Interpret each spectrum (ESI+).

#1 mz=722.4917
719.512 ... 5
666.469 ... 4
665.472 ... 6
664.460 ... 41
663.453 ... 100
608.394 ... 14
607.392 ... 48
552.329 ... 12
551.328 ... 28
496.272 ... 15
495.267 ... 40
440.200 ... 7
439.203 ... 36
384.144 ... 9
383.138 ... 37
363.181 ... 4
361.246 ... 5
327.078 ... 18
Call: Ion formula probably C44H69NO5P+. Eluted at 553 s.
Peak formulas, by exact mass: 383.138 C22H24O4P+ | 439.203 C26H32O4P+ | 440.200 C25H31NO4P+ | 495.267 C30H40O4P+ | 551.328 C34H48O4P+ | 607.392 C38H56O4P+ | 663.453 C42H64O4P+ (C2H5NO lost) | 665.472 C42H66O4P+ (C2H3NO lost) | 666.469 C41H65NO4P+ (C3H4O lost)

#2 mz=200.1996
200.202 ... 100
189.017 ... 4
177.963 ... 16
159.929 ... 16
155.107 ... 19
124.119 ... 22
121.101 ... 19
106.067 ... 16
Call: Ion formula probably C12H26NO+. This scan alone may not settle the call. Eluted at 555 s.

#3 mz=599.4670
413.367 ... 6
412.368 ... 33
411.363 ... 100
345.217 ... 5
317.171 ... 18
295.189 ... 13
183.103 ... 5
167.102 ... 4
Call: Ion C38H63O5+, likely [M+H]+ of C38H62O5; structure open. This scan alone may not settle the call. Eluted at 556 s.
Ranked candidates for C38H62O5 [M+H]+: CCC(CCC(C)C1CCC2C3C(=O)C=C4CC(OC(=O)CCCCCCCC(=O)O)CCC4(C)C3CCC12C)C(C)C (in silico) (0.13) | none of these (0.87)
Peak formulas, by exact mass: 183.103 C10H15O3+ | 295.189 C17H27O4+ | 411.363 C29H47O+

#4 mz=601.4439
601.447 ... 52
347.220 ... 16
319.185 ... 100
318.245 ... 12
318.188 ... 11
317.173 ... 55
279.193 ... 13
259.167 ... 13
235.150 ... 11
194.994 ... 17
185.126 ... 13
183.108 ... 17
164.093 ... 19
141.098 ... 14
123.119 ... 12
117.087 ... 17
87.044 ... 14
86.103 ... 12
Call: Ion formula probably C37H61O6+. This scan alone may not settle the call. Some main peaks are unassigned, so the spectrum may be mixed. Eluted at 558 s.

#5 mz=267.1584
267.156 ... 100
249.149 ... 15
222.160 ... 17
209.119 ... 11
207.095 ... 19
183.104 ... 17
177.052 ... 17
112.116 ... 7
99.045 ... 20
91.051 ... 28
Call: Ion formula C15H23O4+; adduct and structure open. This scan alone may not settle the call. Eluted at 558 s.

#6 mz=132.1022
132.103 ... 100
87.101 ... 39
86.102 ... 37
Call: Ion formula C6H14NO2+; adduct and structure open. This scan alone may not settle the call. Eluted at 560 s.

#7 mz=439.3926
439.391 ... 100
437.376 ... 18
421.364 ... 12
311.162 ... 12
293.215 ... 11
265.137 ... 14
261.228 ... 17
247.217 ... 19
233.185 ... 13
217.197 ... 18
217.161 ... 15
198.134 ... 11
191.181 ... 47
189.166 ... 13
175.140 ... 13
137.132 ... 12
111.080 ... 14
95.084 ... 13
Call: Ion formula probably C31H51O+. Some main peaks are unassigned, so the spectrum may be mixed. Eluted at 563 s.

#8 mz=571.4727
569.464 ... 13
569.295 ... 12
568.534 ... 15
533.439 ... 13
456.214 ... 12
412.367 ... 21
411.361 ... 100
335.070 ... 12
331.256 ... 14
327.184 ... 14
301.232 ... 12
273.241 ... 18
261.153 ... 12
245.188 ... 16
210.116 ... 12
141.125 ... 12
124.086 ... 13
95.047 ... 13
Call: Ion formula probably C37H63O4+. This scan alone may not settle the call. Eluted at 566 s.

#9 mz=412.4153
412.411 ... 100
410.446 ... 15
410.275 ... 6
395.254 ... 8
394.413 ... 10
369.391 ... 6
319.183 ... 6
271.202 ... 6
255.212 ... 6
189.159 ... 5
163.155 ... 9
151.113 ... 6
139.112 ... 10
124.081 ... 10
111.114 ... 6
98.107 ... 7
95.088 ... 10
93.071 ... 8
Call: Ion formula probably C26H54NO2+. This scan alone may not settle the call. Eluted at 573 s.

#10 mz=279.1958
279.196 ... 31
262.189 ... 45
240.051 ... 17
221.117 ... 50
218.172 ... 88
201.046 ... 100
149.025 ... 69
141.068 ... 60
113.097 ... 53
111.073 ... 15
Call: Ion formula probably C17H27O3+. This scan alone may not settle the call. Eluted at 574 s.

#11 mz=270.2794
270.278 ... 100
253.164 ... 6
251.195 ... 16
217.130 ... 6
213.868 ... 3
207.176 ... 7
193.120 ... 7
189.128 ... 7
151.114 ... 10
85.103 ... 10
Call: Ion formula probably C17H36NO+. This scan alone may not settle the call. Eluted at 575 s.

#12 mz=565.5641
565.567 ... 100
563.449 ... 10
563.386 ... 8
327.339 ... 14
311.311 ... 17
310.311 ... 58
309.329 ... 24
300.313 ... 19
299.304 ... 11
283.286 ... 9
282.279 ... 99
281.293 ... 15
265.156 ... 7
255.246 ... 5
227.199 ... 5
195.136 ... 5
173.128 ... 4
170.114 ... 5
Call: [M+H]+ of C36H72N2O2; a weak lead is N-[2-(hexadecanoylamino)ethyl]octadecanamide, CCCCCCCCCCCCCCCCCC(=O)NCCNC(=O)CCCCCCCCCCCCCCC or something close to it. This scan alone may not settle the call. Eluted at 576 s.
Ranked candidates for C36H72N2O2 [M+H]+: N-[2-(hexadecanoylamino)ethyl]octadecanamide, CCCCCCCCCCCCCCCCCC(=O)NCCNC(=O)CCCCCCCCCCCCCCC (0.68) | none of these (0.32)
Peak formulas, by exact mass: 173.128 C8H17N2O2+ | 227.199 C14H27O2+ | 281.293 C18H37N2+ | 282.279 C18H36NO+ | 299.304 C18H39N2O+ | 310.311 C20H40NO+ | 327.339 C20H43N2O+ | 565.567 precursor

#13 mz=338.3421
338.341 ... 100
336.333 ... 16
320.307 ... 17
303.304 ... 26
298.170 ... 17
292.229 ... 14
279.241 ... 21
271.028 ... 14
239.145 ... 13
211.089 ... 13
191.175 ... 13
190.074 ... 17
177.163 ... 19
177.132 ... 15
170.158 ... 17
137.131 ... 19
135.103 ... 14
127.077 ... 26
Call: Ion formula C22H44NO+; adduct and structure open. This scan alone may not settle the call. Eluted at 584 s.

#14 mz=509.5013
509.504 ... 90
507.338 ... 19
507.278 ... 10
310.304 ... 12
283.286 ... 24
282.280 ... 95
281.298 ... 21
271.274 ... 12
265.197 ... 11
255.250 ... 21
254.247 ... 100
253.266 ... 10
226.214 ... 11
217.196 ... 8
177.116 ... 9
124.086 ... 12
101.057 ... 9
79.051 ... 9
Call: Ion formula probably C32H65N2O2+. This scan alone may not settle the call. Eluted at 585 s.
Ranked candidates for C32H64N2O2 [M+H]+: N-[2-(tetradecanoylamino)ethyl]hexadecanamide, CCCCCCCCCCCCCCCC(=O)NCCNC(=O)CCCCCCCCCCCCC (0.10) | none of these (0.90)
Peak formulas, by exact mass: 217.196 C16H25+ | 254.247 C16H32NO+ | 271.274 C16H35N2O+ | 282.280 C18H36NO+ | 509.504 precursor

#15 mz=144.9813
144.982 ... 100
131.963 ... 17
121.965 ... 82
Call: Likely inorganic or metal-containing ion. Eluted at 588 s.

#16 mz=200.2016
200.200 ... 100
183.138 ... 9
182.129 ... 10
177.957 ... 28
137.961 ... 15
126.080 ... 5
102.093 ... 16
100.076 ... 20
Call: Ion formula C12H26NO+; adduct and structure open. This scan alone may not settle the call. Eluted at 590 s.

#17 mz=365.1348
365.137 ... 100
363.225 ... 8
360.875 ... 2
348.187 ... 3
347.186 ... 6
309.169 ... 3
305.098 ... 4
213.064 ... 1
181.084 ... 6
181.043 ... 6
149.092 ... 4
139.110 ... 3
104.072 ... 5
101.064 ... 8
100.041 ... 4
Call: Ion formula probably C20H22NaO5+. Another ion of the same compound would help confirm this. Eluted at 592 s.

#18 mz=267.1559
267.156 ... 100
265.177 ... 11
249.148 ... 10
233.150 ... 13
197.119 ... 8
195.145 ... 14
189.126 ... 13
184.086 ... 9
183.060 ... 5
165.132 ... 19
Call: Ion formula C13H24NaO4+; adduct and structure open. This scan alone may not settle the call. Eluted at 593 s.

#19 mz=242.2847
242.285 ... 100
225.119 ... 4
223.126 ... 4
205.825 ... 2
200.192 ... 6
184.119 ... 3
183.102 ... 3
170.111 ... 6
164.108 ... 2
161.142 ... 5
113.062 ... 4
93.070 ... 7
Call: Ion formula probably C16H36N+. Eluted at 593 s.

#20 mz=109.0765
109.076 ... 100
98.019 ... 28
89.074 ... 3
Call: Ion formula probably C6H9N2+. This scan alone may not settle the call. Eluted at 594 s.

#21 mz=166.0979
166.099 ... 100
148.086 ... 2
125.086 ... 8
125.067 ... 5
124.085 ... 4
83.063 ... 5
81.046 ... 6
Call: Ion formula probably C8H12N3O+. This scan alone may not settle the call. Eluted at 595 s.

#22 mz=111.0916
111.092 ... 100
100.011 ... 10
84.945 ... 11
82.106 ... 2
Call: Ion formula probably C6H11N2+. Eluted at 597 s.

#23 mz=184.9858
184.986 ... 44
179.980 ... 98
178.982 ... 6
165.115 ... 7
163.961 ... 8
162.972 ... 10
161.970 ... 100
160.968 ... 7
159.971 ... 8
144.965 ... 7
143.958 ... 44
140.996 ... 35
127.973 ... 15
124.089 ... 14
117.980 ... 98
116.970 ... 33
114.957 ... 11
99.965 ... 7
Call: Likely inorganic or metal-containing ion. Eluted at 598 s.

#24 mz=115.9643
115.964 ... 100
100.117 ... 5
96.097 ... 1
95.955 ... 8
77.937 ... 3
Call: Likely inorganic or metal-containing ion. This scan alone may not settle the call. Eluted at 598 s.

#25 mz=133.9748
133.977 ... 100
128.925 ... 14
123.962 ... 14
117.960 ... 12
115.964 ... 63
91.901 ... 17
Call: Likely inorganic or metal-containing ion. This scan alone may not settle the call. Eluted at 598 s.

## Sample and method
Mass spectrometer: maXis
Run type: blank
Project: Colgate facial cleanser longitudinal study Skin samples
